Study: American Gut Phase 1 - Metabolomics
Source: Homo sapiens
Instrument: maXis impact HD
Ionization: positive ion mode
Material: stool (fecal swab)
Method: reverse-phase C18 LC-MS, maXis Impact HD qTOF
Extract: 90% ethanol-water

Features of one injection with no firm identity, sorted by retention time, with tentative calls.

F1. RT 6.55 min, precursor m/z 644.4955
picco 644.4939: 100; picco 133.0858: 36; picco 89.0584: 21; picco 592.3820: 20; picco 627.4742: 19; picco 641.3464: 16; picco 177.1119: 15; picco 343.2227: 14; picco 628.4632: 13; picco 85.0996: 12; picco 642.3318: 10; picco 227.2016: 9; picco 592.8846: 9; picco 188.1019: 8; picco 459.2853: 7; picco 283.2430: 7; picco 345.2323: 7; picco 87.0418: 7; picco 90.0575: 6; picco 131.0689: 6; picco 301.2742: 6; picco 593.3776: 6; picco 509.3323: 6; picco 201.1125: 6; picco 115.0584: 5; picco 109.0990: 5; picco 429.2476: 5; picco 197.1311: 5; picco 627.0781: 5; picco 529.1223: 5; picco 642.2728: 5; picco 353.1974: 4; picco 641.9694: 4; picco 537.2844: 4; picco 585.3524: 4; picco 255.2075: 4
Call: Best ion formula, uncertain: C32H70NO11+.

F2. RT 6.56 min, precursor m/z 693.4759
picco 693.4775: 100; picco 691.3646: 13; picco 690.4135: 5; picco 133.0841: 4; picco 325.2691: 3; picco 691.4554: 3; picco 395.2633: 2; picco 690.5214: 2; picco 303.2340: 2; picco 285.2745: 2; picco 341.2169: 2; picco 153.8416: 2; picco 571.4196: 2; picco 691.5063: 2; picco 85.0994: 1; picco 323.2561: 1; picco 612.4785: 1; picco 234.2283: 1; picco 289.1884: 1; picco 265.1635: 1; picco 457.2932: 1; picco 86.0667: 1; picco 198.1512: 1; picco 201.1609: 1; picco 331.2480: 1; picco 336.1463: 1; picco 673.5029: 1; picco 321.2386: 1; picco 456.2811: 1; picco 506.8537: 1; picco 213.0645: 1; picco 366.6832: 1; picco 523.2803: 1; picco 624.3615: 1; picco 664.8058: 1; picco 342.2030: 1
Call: Best ion formula, uncertain: C36H69O12+. A better scan would help confirm this.

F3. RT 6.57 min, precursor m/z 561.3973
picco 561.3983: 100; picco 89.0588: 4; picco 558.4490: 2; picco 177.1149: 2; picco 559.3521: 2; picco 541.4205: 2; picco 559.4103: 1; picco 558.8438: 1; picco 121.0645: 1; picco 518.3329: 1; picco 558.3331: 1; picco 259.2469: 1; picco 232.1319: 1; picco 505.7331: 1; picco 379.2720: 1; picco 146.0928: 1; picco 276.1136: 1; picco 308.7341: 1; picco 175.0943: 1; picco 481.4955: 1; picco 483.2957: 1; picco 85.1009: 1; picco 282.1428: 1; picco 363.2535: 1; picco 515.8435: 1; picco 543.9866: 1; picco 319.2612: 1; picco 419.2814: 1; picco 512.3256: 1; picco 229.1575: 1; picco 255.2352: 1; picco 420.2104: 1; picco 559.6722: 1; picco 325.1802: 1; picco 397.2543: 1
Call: Fragments with one fitting formula: 121.0645 C8H9O+, 89.0588 C4H9O2+, 85.1009 C6H13+. No confident formula. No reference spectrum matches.

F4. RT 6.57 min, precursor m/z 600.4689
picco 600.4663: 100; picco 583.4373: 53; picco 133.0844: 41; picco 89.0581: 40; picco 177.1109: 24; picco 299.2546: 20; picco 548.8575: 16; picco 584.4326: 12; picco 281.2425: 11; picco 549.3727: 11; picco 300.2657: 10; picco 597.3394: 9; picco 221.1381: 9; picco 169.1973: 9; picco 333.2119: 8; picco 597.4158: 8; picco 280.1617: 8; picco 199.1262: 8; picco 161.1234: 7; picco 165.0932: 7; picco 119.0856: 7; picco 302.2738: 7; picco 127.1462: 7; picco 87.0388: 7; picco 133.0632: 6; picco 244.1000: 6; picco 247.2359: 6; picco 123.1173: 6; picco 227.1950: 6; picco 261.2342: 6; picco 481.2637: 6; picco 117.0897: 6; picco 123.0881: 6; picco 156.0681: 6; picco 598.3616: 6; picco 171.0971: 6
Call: Composition C30H66NO10+; not identified further.

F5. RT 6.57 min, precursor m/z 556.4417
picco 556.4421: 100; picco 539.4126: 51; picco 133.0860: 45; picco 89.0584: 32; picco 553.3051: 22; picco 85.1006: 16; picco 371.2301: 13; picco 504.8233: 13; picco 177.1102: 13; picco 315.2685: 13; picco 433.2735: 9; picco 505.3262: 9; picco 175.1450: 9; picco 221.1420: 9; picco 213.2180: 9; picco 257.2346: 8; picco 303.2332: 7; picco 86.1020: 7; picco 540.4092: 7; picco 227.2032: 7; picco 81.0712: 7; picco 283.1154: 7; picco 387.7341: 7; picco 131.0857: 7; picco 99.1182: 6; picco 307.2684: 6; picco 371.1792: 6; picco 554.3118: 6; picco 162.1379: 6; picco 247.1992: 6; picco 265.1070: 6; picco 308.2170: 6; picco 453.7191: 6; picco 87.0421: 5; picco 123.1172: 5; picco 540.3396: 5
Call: Ion C28H62NO9+, likely [M+NH4]+ of C28H58O9; structure open.

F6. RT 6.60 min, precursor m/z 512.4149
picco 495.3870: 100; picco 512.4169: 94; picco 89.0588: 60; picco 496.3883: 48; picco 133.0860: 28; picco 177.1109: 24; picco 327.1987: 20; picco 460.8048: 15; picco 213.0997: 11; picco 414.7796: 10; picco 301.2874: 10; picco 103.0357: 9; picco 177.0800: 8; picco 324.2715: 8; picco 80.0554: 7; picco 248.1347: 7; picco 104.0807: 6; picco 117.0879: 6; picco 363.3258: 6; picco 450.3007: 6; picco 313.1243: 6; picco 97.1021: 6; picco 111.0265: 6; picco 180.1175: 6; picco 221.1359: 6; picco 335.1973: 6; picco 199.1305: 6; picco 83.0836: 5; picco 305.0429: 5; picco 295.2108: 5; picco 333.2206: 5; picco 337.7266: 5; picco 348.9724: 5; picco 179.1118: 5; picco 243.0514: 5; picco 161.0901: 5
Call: Mass differences fit NH3 to 495.3870. Fragments with one fitting formula: 133.0860 C6H13O3+, 104.0807 C3H10N3O+, 89.0588 C4H9O2+. No confident formula. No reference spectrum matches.

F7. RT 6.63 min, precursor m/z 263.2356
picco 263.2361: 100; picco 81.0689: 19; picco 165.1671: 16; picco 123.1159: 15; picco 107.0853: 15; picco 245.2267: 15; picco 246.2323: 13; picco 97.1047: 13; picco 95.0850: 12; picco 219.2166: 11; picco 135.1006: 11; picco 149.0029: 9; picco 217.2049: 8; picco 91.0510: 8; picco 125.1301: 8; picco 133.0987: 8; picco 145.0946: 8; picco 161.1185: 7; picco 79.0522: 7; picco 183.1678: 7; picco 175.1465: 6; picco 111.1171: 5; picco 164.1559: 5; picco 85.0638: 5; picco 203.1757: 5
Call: Composition C18H31O+; not identified further. A better scan would help confirm this.

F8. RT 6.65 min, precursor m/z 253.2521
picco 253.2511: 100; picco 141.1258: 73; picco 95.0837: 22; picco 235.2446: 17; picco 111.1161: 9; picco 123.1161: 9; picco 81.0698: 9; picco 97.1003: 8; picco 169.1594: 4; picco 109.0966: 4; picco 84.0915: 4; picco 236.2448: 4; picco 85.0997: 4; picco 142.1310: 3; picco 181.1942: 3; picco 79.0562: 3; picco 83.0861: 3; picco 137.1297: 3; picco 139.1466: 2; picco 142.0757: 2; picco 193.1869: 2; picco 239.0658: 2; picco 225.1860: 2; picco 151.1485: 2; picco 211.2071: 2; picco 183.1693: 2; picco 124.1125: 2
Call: Ion C17H33O+, likely [M+H]+ of C17H32O; structure open. A better scan would help confirm this.
Ranked candidates for C17H32O [M+H]+: 13% heptadec-16-en-7-one, C=CCCCCCCCCC(=O)CCCCCC; 11% Siphonarienone, CCCC(C)CC(C)CC(C)C=C(C)C(=O)CC; 4% heptadec-6-en-2-one, CCCCCCCCCCC=CCCCC(C)=O; 4% 1,16-Heptadecadien-3-one, C=CCCCCCCCCCCCCC(=O)CC; 68% something else
Peak formulas, by exact mass: 81.0698 = C6H9+; 85.0997 = C6H13+; 97.1003 = C7H13+; 111.1161 = C8H15+; 123.1161 = C9H15+; 141.1258 = C9H17O+; 181.1942 = C13H25+ loss of C4H8O; 253.2511 = C17H33O+ precursor

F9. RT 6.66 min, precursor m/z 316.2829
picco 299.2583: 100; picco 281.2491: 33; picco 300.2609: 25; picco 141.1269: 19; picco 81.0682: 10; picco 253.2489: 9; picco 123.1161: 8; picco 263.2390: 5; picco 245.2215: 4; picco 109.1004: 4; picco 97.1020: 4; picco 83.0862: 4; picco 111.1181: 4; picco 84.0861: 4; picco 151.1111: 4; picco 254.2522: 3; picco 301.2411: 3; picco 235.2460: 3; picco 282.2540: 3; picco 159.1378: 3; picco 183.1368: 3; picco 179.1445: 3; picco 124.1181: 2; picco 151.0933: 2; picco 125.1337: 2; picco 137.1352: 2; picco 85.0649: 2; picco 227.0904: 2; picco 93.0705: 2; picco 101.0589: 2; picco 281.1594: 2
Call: Fragments with one fitting formula: 141.1269 C9H17O+. No confident formula. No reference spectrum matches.

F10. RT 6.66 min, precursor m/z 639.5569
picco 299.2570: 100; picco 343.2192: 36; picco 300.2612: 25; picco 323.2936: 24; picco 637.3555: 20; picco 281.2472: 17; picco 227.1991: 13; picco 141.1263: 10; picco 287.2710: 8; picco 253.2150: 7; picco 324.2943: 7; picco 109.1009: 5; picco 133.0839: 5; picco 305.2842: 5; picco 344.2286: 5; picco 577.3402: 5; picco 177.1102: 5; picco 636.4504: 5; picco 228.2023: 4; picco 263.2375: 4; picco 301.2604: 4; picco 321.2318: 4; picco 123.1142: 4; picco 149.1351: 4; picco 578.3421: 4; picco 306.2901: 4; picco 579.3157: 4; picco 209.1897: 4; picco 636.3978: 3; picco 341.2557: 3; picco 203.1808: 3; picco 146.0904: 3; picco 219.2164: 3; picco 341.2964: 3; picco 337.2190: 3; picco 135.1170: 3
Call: Best ion formula, uncertain: C39H75O6+.
Peak formulas, by exact mass: 109.1009 = C8H13+; 141.1263 = C9H17O+; 227.1991 = C14H27O2+; 253.2150 = C16H29O2+; 281.2472 = C18H33O2+; 287.2710 = C21H35+; 299.2570 = C18H35O3+; 323.2936 = C21H39O2+

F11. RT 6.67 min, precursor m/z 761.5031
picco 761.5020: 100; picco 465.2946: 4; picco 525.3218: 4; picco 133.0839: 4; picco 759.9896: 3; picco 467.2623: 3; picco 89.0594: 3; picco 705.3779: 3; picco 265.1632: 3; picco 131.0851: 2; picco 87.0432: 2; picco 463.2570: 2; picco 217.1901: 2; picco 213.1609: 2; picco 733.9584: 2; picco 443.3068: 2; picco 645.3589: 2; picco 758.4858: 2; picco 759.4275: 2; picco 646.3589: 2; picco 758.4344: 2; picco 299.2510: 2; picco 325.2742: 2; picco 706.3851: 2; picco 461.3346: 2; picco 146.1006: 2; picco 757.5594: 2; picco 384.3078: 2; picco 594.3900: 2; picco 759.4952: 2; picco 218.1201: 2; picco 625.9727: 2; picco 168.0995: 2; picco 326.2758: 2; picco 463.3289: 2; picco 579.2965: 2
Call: Best ion formula, uncertain: C40H73O13+. A better scan would help confirm this.

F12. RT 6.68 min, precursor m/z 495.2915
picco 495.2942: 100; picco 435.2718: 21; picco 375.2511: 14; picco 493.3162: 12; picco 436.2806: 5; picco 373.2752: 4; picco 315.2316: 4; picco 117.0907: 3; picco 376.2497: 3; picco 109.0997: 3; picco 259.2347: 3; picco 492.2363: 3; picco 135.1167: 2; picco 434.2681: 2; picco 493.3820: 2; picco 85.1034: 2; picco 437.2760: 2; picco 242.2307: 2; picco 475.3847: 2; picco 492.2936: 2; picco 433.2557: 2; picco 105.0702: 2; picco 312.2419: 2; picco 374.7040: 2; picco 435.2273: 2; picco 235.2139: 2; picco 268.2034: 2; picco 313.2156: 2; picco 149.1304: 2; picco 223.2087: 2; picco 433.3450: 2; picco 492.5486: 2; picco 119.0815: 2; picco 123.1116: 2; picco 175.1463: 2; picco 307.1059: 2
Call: Fragments with one fitting formula: 135.1167 C10H15+, 117.0907 C6H13O2+, 109.0997 C8H13+, 105.0702 C8H9+. No confident formula. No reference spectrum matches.

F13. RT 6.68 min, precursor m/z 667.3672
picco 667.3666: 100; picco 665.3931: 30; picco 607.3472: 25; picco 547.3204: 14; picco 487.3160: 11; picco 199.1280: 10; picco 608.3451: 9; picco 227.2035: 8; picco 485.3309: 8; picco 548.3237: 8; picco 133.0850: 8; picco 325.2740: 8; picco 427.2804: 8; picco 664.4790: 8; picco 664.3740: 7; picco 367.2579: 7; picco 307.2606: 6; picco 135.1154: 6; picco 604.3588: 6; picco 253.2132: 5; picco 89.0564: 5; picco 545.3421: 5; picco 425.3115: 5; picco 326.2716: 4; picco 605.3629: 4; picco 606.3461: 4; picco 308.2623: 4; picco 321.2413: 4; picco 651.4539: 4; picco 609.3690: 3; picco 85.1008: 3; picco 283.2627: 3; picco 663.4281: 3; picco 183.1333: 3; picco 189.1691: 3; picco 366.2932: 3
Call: Fragments with one fitting formula: 135.1154 C10H15+, 85.1008 C6H13+. No confident formula. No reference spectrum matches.

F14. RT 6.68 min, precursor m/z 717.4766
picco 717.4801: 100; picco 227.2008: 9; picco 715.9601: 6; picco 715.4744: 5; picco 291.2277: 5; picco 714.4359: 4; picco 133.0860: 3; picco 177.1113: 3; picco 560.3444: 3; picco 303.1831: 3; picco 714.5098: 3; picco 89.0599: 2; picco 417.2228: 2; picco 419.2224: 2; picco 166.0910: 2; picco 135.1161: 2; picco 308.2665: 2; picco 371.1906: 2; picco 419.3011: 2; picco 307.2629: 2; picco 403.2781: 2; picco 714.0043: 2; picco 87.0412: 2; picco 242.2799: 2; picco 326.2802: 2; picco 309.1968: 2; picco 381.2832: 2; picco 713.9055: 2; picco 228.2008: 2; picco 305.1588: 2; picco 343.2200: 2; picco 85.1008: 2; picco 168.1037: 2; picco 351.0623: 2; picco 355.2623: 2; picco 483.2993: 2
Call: Fragments with one fitting formula: 135.1161 C10H15+, 133.0860 C6H13O3+, 89.0599 C4H9O2+, 85.1008 C6H13+. No confident formula. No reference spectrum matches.

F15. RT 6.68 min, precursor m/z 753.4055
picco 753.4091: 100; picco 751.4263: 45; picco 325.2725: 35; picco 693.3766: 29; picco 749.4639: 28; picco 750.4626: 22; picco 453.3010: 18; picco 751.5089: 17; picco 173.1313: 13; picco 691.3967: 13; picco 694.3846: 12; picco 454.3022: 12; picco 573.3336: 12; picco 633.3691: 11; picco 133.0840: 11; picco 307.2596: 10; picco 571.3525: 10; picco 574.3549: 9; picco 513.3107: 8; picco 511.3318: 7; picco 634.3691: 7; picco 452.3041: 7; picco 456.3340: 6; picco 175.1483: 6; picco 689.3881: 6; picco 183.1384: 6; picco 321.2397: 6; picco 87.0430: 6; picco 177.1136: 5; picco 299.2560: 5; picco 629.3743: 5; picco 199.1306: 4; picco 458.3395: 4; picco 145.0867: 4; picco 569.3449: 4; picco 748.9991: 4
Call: Mass differences fit CH2O2 + H2O to 689.3881. Fragments with one fitting formula: 173.1313 C13H17+, 87.0430 C4H7O2+. No confident formula. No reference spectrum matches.

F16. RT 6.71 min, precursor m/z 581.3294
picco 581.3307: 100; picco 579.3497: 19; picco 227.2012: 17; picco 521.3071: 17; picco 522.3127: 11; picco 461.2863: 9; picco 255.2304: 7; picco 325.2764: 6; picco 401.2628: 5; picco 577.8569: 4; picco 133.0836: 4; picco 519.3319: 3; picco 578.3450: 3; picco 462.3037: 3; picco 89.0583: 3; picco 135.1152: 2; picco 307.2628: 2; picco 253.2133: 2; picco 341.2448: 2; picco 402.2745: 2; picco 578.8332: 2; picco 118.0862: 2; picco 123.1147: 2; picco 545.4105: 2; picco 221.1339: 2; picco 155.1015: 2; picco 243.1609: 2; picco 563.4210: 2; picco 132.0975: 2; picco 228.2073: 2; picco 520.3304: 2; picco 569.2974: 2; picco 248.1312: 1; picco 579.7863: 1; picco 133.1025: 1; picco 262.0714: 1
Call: Best ion formula, uncertain: C31H49O10+. A better scan would help confirm this.
